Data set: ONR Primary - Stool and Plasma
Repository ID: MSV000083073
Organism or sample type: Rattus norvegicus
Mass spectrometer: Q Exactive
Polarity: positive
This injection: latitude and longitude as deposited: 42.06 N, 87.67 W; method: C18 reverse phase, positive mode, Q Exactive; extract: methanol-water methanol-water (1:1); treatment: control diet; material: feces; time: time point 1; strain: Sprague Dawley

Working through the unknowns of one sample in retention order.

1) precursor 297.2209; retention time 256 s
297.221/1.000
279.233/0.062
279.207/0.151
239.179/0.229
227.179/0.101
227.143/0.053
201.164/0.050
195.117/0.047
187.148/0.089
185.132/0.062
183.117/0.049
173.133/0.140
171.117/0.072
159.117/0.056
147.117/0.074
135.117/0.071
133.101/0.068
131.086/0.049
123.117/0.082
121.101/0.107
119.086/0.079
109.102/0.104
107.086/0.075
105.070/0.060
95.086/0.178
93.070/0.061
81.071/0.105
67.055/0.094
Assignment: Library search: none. No formula scored well. Low-mass fragments fit 173.133 C13H17+, 171.117 C13H15+, 159.117 C12H15+, 147.117 C11H15+, 135.117 C10H15+, 133.101 C10H13+, 131.086 C10H11+, 123.117 C9H15+, 121.101 C9H13+, 119.086 C9H11+, 109.102 C8H13+, 107.086 C8H11+, 105.070 C8H9+, 95.086 C7H11+, 93.070 C7H9+, 81.071 C6H9+, 67.055 C5H7+.

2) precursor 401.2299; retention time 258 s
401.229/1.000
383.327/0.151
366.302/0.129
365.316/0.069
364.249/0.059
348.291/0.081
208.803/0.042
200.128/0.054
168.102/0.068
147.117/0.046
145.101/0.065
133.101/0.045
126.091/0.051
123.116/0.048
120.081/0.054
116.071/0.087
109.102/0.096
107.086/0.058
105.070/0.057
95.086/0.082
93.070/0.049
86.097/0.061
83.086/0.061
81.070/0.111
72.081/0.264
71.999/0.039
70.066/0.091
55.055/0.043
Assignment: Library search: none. No formula scored well. Low-mass fragments fit 147.117 C11H15+, 145.101 C11H13+, 133.101 C10H13+, 123.116 C9H15+, 120.081 C8H10N+, 116.071 C5H10NO2+, 109.102 C8H13+, 107.086 C8H11+, 105.070 C8H9+, 95.086 C7H11+, 93.070 C7H9+, 86.097 C5H12N+, 83.086 C6H11+, 81.070 C6H9+, 72.081 C4H10N+, 70.066 C4H8N+. Commonly read as 120.081 (phenylalanine immonium), 86.097 (leucine or isoleucine immonium), 70.066 (proline immonium), though other structures fit.

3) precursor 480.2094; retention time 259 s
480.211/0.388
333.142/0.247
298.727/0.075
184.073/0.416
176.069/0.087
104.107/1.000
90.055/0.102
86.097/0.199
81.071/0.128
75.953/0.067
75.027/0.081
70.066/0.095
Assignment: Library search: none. No formula scored well. Low-mass fragments fit 104.107 C5H14NO+, 90.055 C3H8NO2+, 86.097 C5H12N+, 81.071 C6H9+, 70.066 C4H8N+. Commonly read as 104.107 (choline), though other structures fit.

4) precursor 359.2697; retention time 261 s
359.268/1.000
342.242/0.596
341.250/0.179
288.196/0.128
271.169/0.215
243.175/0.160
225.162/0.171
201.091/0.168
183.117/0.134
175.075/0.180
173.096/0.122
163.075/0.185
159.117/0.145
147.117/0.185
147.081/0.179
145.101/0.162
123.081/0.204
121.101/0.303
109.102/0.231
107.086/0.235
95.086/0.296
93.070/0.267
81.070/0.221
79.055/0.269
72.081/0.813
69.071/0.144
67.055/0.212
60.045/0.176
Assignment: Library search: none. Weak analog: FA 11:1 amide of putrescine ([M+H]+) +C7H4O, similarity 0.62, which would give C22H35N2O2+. Formula candidates: C22H35N2O2+, score 0.83. The first would be C22H34N2O2 as [M+H]+. If C22H35N2O2+: fragments: 342.242 C22H32NO2+, 288.196 C18H26NO2+, 271.169 C18H23O2+, 243.175 C17H23O+, 201.091 C13H13O2+, 183.117 C14H15+, 175.075 C11H11O2+, 173.096 C12H13O+, 163.075 C10H11O2+, 159.117 C12H15+, 147.117 C11H15+, 147.081 C10H11O+, 145.101 C11H13+, 123.081 C8H11O+, 121.101 C9H13+, 109.102 C8H13+, 107.086 C8H11+, 95.086 C7H11+, 93.070 C7H9+, 81.070 C6H9+, 79.055 C6H7+, 72.081 C4H10N+, 69.071 C5H9+, 67.055 C5H7+, 60.045 C2H6NO+.

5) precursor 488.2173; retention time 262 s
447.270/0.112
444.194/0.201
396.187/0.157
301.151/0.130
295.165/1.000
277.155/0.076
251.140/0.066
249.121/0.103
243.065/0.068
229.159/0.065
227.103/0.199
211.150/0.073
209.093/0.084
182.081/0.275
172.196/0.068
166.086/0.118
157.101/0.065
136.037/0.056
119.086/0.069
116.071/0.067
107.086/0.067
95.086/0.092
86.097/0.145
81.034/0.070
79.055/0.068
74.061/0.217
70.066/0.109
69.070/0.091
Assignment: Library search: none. No formula scored well. Low-mass fragments fit 157.101 C12H13+, 119.086 C9H11+, 116.071 C5H10NO2+, 107.086 C8H11+, 95.086 C7H11+, 86.097 C5H12N+, 81.034 C5H5O+, 79.055 C6H7+, 74.061 C3H8NO+, 70.066 C4H8N+, 69.070 C5H9+.

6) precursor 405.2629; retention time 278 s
405.263/0.227 [C24H37O5+ precursor]
387.253/0.289 [C24H35O4+ (loss of H2O)]
369.243/0.806 [C24H33O3+ (loss of 2 H2O)]
351.231/1.000 [C24H31O2+ (loss of 3 H2O)]
333.222/0.436 [C24H29O+ (loss of H8O4)]
323.237/0.228 [C23H31O+ (loss of CH6O4)]
185.132/0.170 [C14H17+]
175.112/0.283 [C12H15O+]
173.132/0.184 [C13H17+]
173.096/0.327 [C12H13O+]
159.117/0.362 [C12H15+]
157.101/0.240 [C12H13+]
147.117/0.250 [C11H15+]
145.101/0.277 [C11H13+]
135.117/0.169 [C10H15+]
133.101/0.276 [C10H13+]
132.065/0.173
131.085/0.195 [C10H11+]
123.081/0.411 [C8H11O+]
121.101/0.192 [C9H13+]
119.086/0.180 [C9H11+]
109.101/0.174 [C8H13+]
107.086/0.303 [C8H11+]
105.070/0.191 [C8H9+]
97.065/0.184 [C6H9O+]
95.086/0.332 [C7H11+]
93.070/0.231 [C7H9+]
81.071/0.330 [C6H9+]
Assignment: Ion C24H37O5+, likely [M+H]+ of C24H36O5; structure open. Confidence 0.79.
Candidates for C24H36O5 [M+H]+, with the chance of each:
  7beta-hydroxy-3,12-dioxo-5beta-cholan-24-oate, CC(CCC(=O)O)C1CCC2C3C(O)CC4CC(=O)CCC4(C)C3CC(=O)C12C 0.12
  3alpha,12alpha-Dihydroxy-6-oxo-5beta-chol-7-en-24-oic Acid, CC(CCC(=O)O)C1CCC2C3=CC(=O)C4CC(O)CCC4(C)C3CC(O)C21C 0.04
  none of these 0.84

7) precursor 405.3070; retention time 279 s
405.309/1.000 [C22H42N2NaO3+ precursor]
387.252/0.153
369.242/0.432
351.232/0.485
333.222/0.200
323.236/0.092
227.143/0.081
209.132/0.094 [C16H17+]
175.112/0.157 [C12H15O+]
173.132/0.107 [C13H17+]
173.096/0.125 [C12H13O+]
171.117/0.091 [C13H15+]
159.117/0.170 [C12H15+]
157.101/0.123 [C12H13+]
147.117/0.119 [C11H15+]
145.101/0.126 [C11H13+]
143.085/0.091 [C11H11+]
135.117/0.080 [C10H15+]
133.101/0.153 [C10H13+]
132.065/0.086 [C5H10NO3+]
123.080/0.108 [C8H11O+]
121.101/0.108 [C9H13+]
119.086/0.111 [C9H11+]
109.101/0.085 [C8H13+]
107.086/0.143 [C8H11+]
105.070/0.087 [C8H9+]
95.086/0.176 [C7H11+]
81.070/0.144 [C6H9+]
Assignment: Ion C22H42N2NaO3+, likely [M+Na]+ of C22H42N2O3; structure open. This ion alone may not settle the call. Confidence 0.90.

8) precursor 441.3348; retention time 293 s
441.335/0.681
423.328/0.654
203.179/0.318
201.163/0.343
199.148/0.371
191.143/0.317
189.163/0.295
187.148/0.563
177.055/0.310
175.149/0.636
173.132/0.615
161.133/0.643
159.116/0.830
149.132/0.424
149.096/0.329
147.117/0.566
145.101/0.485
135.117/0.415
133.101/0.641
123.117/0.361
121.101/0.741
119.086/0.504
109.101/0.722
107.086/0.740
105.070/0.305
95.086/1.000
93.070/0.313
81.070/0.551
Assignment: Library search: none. No formula scored well. Low-mass fragments fit 173.132 C13H17+, 161.133 C12H17+, 159.116 C12H15+, 149.132 C11H17+, 147.117 C11H15+, 145.101 C11H13+, 135.117 C10H15+, 133.101 C10H13+, 123.117 C9H15+, 121.101 C9H13+, 119.086 C9H11+, 109.101 C8H13+, 107.086 C8H11+, 105.070 C8H9+, 95.086 C7H11+, 93.070 C7H9+, 81.070 C6H9+.

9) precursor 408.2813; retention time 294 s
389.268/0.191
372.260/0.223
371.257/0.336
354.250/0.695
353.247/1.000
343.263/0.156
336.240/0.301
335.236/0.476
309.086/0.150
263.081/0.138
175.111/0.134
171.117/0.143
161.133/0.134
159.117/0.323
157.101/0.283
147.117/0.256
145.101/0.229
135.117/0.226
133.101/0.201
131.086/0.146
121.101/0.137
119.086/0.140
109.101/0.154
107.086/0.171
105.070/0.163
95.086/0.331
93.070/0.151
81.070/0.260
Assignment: Ion C24H39O5+, likely [M+H]+ of C24H38O5; structure open. Class: Steroids and steroid derivatives. What was isolated is the M+1 isotope of that ion. Confidence 0.81.

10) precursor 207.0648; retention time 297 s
207.065/1.000 [C11H11O4+ precursor]
192.042/0.097 [C10H8O4+•]
189.163/0.125
179.070/0.412 [C10H11O3+ (loss of CO)]
177.054/0.063 [C10H9O3+ (loss of CH2O)]
175.039/0.163 [C10H7O3+ (loss of CH4O)]
164.047/0.254 [C9H8O3+•]
162.055/0.549
161.132/0.245
151.075/0.183 [C9H11O2+ (loss of C2O2)]
147.117/0.332
147.044/0.448 [C9H7O2+ (loss of C2H4O2)]
136.051/0.060 [C8H8O2+•]
133.102/0.064
119.086/0.128 [C9H11+ (loss of C2O4)]
119.049/0.267 [C8H7O+ (loss of C3H4O3)]
115.965/0.068
109.101/0.094
107.085/0.071 [C8H11+ (loss of C3O4)]
105.070/0.087 [C8H9+]
95.086/0.118
93.070/0.064 [C7H9+]
91.055/0.102 [C7H7+]
84.960/0.074
81.070/0.095
55.055/0.060 [C4H7+]
Assignment: Ion formula C11H11O4+; adduct and structure open. Confidence 1.00.

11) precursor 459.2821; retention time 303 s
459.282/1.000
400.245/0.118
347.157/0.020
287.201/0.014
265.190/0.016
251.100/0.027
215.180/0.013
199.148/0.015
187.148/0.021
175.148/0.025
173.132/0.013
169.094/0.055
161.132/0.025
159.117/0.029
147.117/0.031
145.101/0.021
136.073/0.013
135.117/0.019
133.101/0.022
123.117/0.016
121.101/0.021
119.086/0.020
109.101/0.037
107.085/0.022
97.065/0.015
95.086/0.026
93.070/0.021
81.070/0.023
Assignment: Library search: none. Formula candidates: C24H40N2NaO5+, score 0.09. Low-mass fragments fit 173.132 C13H17+, 161.132 C12H17+, 159.117 C12H15+, 147.117 C11H15+, 145.101 C11H13+, 135.117 C10H15+, 133.101 C10H13+, 123.117 C9H15+, 121.101 C9H13+, 119.086 C9H11+, 109.101 C8H13+, 107.085 C8H11+, 97.065 C6H9O+, 95.086 C7H11+, 93.070 C7H9+, 81.070 C6H9+.

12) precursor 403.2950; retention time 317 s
403.295/1.000 [C24H39N2O3+ precursor]
344.258/0.152 [C22H34NO2+ (loss of C2H5NO)]
273.185/0.182 [C18H25O2+]
255.174/0.115 [C18H23O+]
245.190/0.149 [C17H25O+]
203.106/0.064 [C13H15O2+]
185.096/0.058 [C13H13O+]
175.112/0.127 [C12H15O+]
175.076/0.198 [C11H11O2+]
171.117/0.056 [C13H15+]
163.075/0.176 [C10H11O2+]
161.096/0.089 [C11H13O+]
151.075/0.119 [C9H11O2+]
149.096/0.094 [C10H13O+]
147.081/0.161 [C10H11O+]
143.086/0.069 [C11H11+]
131.118/0.306 [C6H15N2O+]
129.070/0.076 [C10H9+]
123.117/0.098 [C9H15+]
114.092/0.481 [C6H12NO+]
109.102/0.104 [C8H13+]
105.070/0.064 [C8H9+]
97.065/0.056 [C6H9O+]
93.070/0.061 [C7H9+]
81.071/0.225 [C6H9+]
72.082/0.104 [C4H10N+]
69.070/0.094 [C5H9+]
67.055/0.128 [C5H7+]
Assignment: Tentative composition C24H39N2O3+. Confidence 0.52.

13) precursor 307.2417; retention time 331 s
307.242/1.000 [C23H31+ precursor]
275.200/0.150
211.148/0.124 [C16H19+ (loss of C7H12)]
199.148/0.069 [C15H19+]
197.132/0.111 [C15H17+]
161.133/0.075 [C12H17+]
159.117/0.105 [C12H15+]
151.112/0.100
147.117/0.121 [C11H15+]
145.101/0.077 [C11H13+]
133.101/0.069 [C10H13+]
131.085/0.042 [C10H11+]
119.086/0.078 [C9H11+]
109.102/0.031 [C8H13+]
107.086/0.077 [C8H11+]
105.070/0.071 [C8H9+]
95.086/0.136 [C7H11+]
95.011/0.034
93.070/0.054 [C7H9+]
81.070/0.080 [C6H9+]
79.055/0.065 [C6H7+]
69.071/0.046 [C5H9+]
67.055/0.058 [C5H7+]
65.086/0.029
55.081/0.026
Assignment: Ion formula C23H31+; adduct and structure open. May be an in-source fragment. Confidence 0.91.

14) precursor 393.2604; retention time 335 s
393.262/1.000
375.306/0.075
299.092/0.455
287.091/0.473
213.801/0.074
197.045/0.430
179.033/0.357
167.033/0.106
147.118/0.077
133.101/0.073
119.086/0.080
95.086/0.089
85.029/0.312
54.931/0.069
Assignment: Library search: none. No formula scored well. Low-mass fragments fit 147.118 C11H15+, 133.101 C10H13+, 119.086 C9H11+, 95.086 C7H11+, 85.029 C4H5O2+.

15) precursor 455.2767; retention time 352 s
455.275/1.000 [C26H40NaO5+ precursor]
417.788/0.070
335.919/0.069
335.189/0.090
333.817/0.067
241.249/0.079
189.165/0.095 [C14H21+]
175.148/0.139 [C13H19+]
171.117/0.080 [C13H15+]
161.133/0.170 [C12H17+]
159.117/0.082 [C12H15+]
149.132/0.081 [C11H17+]
149.096/0.129 [C10H13O+]
147.117/0.099 [C11H15+]
145.101/0.082 [C11H13+]
135.116/0.108 [C10H15+]
133.101/0.078 [C10H13+]
125.920/0.071
121.101/0.082 [C9H13+]
109.101/0.176 [C8H13+]
105.070/0.108 [C8H9+]
95.086/0.159 [C7H11+]
81.071/0.137 [C6H9+]
Assignment: Tentative composition C26H40NaO5+. This ion alone may not settle the call. Confidence 0.60.

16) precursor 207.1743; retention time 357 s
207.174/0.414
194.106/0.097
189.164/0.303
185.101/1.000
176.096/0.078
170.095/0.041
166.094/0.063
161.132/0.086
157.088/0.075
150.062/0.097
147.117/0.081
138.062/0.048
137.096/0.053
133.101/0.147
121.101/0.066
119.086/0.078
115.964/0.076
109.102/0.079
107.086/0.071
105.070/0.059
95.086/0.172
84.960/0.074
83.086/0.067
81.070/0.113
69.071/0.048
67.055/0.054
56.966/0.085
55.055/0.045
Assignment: Ion formula C14H23O+; adduct and structure open.

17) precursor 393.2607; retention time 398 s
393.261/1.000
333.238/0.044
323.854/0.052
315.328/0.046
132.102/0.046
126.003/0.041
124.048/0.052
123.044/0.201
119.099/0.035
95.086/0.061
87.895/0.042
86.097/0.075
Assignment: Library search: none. No formula scored well. Low-mass fragments fit 123.044 C7H7O2+, 95.086 C7H11+, 86.097 C5H12N+. Commonly read as 86.097 (leucine or isoleucine immonium), though other structures fit.

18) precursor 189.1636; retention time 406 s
189.164/1.000 [C14H21+ precursor]
182.794/0.047
169.034/0.056
167.055/0.259
161.133/0.099 [C12H17+ (loss of C2H4)]
149.023/0.316
148.087/0.084
147.117/0.212 [C11H15+ (loss of C3H6)]
144.063/0.045
133.101/0.235 [C10H13+ (loss of C4H8)]
121.101/0.061 [C9H13+ (loss of C5H8)]
119.086/0.121 [C9H11+ (loss of C5H10)]
109.101/0.062 [C8H13+ (loss of C6H8)]
107.086/0.191 [C8H11+ (loss of C6H10)]
107.061/0.044
105.070/0.092 [C8H9+ (loss of C6H12)]
95.086/0.277 [C7H11+ (loss of C7H10)]
93.070/0.167 [C7H9+ (loss of C7H12)]
81.070/0.136 [C6H9+]
56.965/0.053
55.055/0.051 [C4H7+]
Assignment: Ion formula C14H21+; adduct and structure open. Confidence 0.95.

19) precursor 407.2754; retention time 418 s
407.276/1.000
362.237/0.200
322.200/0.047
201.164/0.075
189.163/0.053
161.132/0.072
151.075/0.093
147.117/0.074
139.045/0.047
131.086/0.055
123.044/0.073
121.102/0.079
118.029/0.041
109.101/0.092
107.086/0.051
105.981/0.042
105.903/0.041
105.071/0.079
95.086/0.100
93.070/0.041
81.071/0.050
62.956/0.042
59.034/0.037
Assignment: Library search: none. No formula scored well. Low-mass fragments fit 161.132 C12H17+, 147.117 C11H15+, 131.086 C10H11+, 121.102 C9H13+, 109.101 C8H13+, 107.086 C8H11+, 105.071 C8H9+, 95.086 C7H11+, 93.070 C7H9+, 81.071 C6H9+.
